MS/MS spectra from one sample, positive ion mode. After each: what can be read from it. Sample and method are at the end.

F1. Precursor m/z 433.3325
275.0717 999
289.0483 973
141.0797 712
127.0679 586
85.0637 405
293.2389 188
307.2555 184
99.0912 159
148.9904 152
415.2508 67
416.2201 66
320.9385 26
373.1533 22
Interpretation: Ion formula probably C27H45O4+. This scan alone may not settle the call. Much of the strong signal is not assigned to this ion. Eluted at 14.6 min.

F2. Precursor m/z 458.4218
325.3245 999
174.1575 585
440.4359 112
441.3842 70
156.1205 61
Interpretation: Ion formula probably C27H56NO4+. This scan alone may not settle the call. Eluted at 14.5 min.

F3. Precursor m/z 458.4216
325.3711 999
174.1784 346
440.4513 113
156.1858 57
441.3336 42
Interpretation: C27H56NO4+; most likely C27H55NO4 as [M+H]+. No structure assigned. Class: Fatty Acyls. This scan alone may not settle the call. Eluted at 14.8 min.

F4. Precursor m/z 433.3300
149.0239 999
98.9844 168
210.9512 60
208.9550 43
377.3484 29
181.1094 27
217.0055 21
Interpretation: Ion formula probably C27H45O4+. Eluted at 15.1 min.
Candidates for C27H44O4 [M+H]+, with the chance of each: 2-O-decyl 1-O-nonyl benzene-1,2-dicarboxylate, CCCCCCCCCCOC(=O)c1ccccc1C(=O)OCCCCCCCCC: 0.16 | other: 0.84

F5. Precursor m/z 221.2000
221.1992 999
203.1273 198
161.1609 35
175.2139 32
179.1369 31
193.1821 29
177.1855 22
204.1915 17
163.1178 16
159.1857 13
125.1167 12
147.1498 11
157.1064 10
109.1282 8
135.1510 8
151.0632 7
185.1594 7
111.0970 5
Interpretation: Small ions: 159.1857 C9H23N2+. No confident formula. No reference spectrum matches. Eluted at 14.6 min.

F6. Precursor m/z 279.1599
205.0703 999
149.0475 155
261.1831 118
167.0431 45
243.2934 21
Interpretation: The ion is C16H23O4+. This scan alone may not settle the call. Much of the strong signal is not assigned to this ion. Eluted at 14.7 min.

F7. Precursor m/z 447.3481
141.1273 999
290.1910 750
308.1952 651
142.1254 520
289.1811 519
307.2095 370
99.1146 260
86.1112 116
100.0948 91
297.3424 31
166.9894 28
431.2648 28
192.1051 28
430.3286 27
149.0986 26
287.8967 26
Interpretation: Ion formula probably C28H47O4+. Eluted at 14.8 min.

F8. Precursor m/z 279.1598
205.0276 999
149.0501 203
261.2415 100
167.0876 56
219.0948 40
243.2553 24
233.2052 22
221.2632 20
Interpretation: The ion is C16H23O4+. This scan alone may not settle the call. Much of the strong signal is not assigned to this ion. Eluted at 15.1 min.

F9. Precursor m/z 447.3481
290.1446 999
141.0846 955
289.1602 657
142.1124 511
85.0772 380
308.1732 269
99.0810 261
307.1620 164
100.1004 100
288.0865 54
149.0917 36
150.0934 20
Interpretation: Ion formula probably C28H47O4+. This scan alone may not settle the call. Much of the strong signal is not assigned to this ion. Eluted at 15.3 min.

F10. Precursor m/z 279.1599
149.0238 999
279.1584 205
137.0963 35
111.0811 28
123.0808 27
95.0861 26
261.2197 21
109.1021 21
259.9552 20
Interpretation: [M+H]+ of C16H22O4; a weak lead is Dibutyl phthalate, CCCCOC(=O)c1ccccc1C(=O)OCCCC or something close to it. Class: Benzene and substituted derivatives. Eluted at 14.8 min.
Candidates for C16H22O4 [M+H]+, with the chance of each: Dibutyl phthalate, CCCCOC(=O)c1ccccc1C(=O)OCCCC: 0.51 | Diisobutyl phthalate, CC(C)COC(=O)c1ccccc1C(=O)OCC(C)C: 0.07 | MEHP, CCCCC(CC)COC(=O)c1ccccc1C(=O)O: 0.05 | other: 0.37

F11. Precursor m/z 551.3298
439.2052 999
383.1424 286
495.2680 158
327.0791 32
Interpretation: Precursor loses C4H8 to 495.2680. Assigned ions: 495.2680 C30H40O4P+, 439.2052 C26H32O4P+, 383.1424 C22H24O4P+. Tentatively bis(2,4-ditert-butylphenyl) phenyl phosphate, CC(C)(C)c1ccc(OP(=O)(Oc2ccccc2)Oc2ccc(C(C)(C)C)cc2C(C)(C)C)c(C(C)(C)C)c1 (C34H47O4P, [M+H]+). Class: Organic phosphoric acids and derivatives. Eluted at 15.1 min.
Candidates for C34H47O4P [M+H]+, with the chance of each: bis(2,4-ditert-butylphenyl) phenyl phosphate, CC(C)(C)c1ccc(OP(=O)(Oc2ccccc2)Oc2ccc(C(C)(C)C)cc2C(C)(C)C)c(C(C)(C)C)c1: 0.55 | other: 0.45

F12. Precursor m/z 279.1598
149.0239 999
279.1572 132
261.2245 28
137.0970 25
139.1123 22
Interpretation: [M+H]+ of C16H22O4; a weak lead is Dibutyl phthalate, CCCCOC(=O)c1ccccc1C(=O)OCCCC or something close to it. Class: Benzene and substituted derivatives. Eluted at 15.1 min.
Candidates for C16H22O4 [M+H]+, with the chance of each: Dibutyl phthalate, CCCCOC(=O)c1ccccc1C(=O)OCCCC: 0.51 | Diisobutyl phthalate, CC(C)COC(=O)c1ccccc1C(=O)OCC(C)C: 0.07 | MEHP, CCCCC(CC)COC(=O)c1ccccc1C(=O)O: 0.05 | other: 0.37

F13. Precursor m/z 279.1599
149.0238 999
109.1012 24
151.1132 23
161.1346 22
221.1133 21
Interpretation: [M+H]+ of C16H22O4; a weak lead is Dibutyl phthalate, CCCCOC(=O)c1ccccc1C(=O)OCCCC or something close to it. Class: Benzene and substituted derivatives. Eluted at 14.7 min.
Candidates for C16H22O4 [M+H]+, with the chance of each: Dibutyl phthalate, CCCCOC(=O)c1ccccc1C(=O)OCCCC: 0.52 | Diisobutyl phthalate, CC(C)COC(=O)c1ccccc1C(=O)OCC(C)C: 0.05 | Octyl hydrogen phthalate, CCCCCCCCOC(=O)c1ccccc1C(=O)O: 0.04 | other: 0.39

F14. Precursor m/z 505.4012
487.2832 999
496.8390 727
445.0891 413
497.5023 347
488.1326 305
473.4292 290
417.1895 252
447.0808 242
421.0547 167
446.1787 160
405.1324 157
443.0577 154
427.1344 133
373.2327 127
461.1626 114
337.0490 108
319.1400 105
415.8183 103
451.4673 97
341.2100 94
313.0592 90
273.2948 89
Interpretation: Ion formula probably C30H53N2O4+. This scan alone may not settle the call. Much of the strong signal is not assigned to this ion. Eluted at 15.3 min.

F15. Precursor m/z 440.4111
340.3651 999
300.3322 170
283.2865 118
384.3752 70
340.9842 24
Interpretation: The ion is C27H54NO3+. This scan alone may not settle the call. Eluted at 15.3 min.

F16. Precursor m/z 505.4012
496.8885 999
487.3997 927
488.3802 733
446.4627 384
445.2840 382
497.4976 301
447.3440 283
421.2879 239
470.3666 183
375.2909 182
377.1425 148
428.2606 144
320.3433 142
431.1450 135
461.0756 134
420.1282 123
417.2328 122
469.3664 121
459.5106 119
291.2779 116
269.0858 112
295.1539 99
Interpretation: Ion formula probably C30H53N2O4+. Eluted at 14.8 min.

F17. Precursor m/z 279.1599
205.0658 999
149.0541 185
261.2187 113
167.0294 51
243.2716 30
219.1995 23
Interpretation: The ion is C16H23O4+. This scan alone may not settle the call. Much of the strong signal is not assigned to this ion. Eluted at 14.9 min.

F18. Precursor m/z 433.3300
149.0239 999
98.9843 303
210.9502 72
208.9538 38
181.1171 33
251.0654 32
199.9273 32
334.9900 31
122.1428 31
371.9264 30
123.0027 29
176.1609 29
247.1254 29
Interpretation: Ion formula probably C27H45O4+. Eluted at 15.4 min.
Candidates for C27H44O4 [M+H]+, with the chance of each: 2-O-decyl 1-O-nonyl benzene-1,2-dicarboxylate, CCCCCCCCCCOC(=O)c1ccccc1C(=O)OCCCCCCCCC: 0.16 | other: 0.84

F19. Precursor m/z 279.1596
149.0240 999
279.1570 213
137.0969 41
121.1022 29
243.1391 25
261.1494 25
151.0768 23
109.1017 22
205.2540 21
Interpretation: [M+H]+ of C16H22O4; a weak lead is Dibutyl phthalate, CCCCOC(=O)c1ccccc1C(=O)OCCCC or something close to it. Class: Benzene and substituted derivatives. Eluted at 15.3 min.
Candidates for C16H22O4 [M+H]+, with the chance of each: Dibutyl phthalate, CCCCOC(=O)c1ccccc1C(=O)OCCCC: 0.51 | Diisobutyl phthalate, CC(C)COC(=O)c1ccccc1C(=O)OCC(C)C: 0.07 | MEHP, CCCCC(CC)COC(=O)c1ccccc1C(=O)O: 0.05 | other: 0.37

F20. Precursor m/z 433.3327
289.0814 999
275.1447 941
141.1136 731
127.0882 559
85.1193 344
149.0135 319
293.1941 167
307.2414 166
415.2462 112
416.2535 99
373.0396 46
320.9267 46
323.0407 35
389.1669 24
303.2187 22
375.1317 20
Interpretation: Ion formula probably C27H45O4+. This scan alone may not settle the call. Much of the strong signal is not assigned to this ion. Eluted at 14.9 min.

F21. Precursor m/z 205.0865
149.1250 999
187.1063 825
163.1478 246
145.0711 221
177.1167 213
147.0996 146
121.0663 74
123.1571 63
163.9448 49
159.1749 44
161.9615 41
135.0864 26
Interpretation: Ion formula probably C12H13O3+. This scan alone may not settle the call. Much of the strong signal is not assigned to this ion. Eluted at 14.9 min.

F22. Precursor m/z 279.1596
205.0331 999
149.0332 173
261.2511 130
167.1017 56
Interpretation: Ion formula probably C16H23O4+. Much of the strong signal is not assigned to this ion. Eluted at 15.3 min.

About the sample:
Species: Homo sapiens
Instrument: LTQ Velos ETD
Clinical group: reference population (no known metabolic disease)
Material: cerebrospinal fluid
Method: lipidomics LC-MS/MS positive mode
Dataset: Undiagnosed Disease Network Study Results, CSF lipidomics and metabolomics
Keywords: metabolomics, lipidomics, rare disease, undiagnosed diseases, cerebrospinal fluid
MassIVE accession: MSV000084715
